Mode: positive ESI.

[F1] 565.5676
- ++++, over 70%: 282.2800 [C18H36NO+], 310.3111 [C20H40NO+]
- +++, 30 to 70%: 311.3155
- ++, 10 to 30%: 299.3064 [C18H39N2O+], 327.3380 [C20H43N2O+], 309.3288 [C20H41N2+], 281.2973 [C18H37N2+], 283.2802, 300.3130
- +, up to 10%: 226.9510, 563.3743, 565.5674 [precursor], 563.3500, 322.8686
Interpretation: [M+H]+ of C36H72N2O2; probably N-[2-(hexadecanoylamino)ethyl]octadecanamide, CCCCCCCCCCCCCCCCCC(=O)NCCNC(=O)CCCCCCCCCCCCCCC or a near isomer. Likely class: Fatty Acyls. tR 10.1 min.
Chance of each structure for C36H72N2O2 [M+H]+: N-[2-(hexadecanoylamino)ethyl]octadecanamide, CCCCCCCCCCCCCCCCCC(=O)NCCNC(=O)CCCCCCCCCCCCCCC, p=0.72 | other, p=0.28

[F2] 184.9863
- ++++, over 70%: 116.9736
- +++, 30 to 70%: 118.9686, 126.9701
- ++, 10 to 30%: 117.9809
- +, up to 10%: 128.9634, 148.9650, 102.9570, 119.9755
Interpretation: Reads as inorganic or metal-containing ion. tR 11.4 min.

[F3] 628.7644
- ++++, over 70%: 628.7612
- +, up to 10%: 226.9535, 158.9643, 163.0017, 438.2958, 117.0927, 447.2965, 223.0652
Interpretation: Reads as inorganic or metal-containing ion. This scan alone may not settle the call. tR 11.0 min.

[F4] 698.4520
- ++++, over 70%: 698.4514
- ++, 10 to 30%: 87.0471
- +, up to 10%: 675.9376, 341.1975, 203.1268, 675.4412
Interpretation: Reads as siloxane background ion. This scan alone may not settle the call. tR 9.7 min.

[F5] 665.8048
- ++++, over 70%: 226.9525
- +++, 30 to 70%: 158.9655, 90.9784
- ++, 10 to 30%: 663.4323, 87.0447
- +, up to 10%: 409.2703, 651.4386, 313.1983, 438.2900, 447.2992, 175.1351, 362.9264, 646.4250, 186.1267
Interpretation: Reads as inorganic or metal-containing ion. This scan alone may not settle the call. tR 11.5 min.

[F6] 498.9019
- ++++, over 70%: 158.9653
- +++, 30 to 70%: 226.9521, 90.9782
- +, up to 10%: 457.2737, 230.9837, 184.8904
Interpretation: Reads as salt cluster ion (C7H3O10F6Na6+). tR 11.5 min.

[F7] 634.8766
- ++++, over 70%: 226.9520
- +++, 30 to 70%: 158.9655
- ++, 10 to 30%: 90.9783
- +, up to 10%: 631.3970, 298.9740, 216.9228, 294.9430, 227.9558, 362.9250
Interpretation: Reads as inorganic or metal-containing ion. tR 11.5 min.

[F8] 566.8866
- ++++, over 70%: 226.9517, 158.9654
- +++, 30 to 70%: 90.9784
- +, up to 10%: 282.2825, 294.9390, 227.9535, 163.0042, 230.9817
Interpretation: Reads as inorganic or metal-containing ion. tR 11.5 min.

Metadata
Organism: Mus musculus
Instrument: maXis
Preparation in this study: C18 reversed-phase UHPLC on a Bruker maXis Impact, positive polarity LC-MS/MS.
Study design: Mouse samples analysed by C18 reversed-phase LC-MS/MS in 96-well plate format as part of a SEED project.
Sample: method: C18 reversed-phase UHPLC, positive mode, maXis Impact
Project: SEED - select analysis files
MassIVE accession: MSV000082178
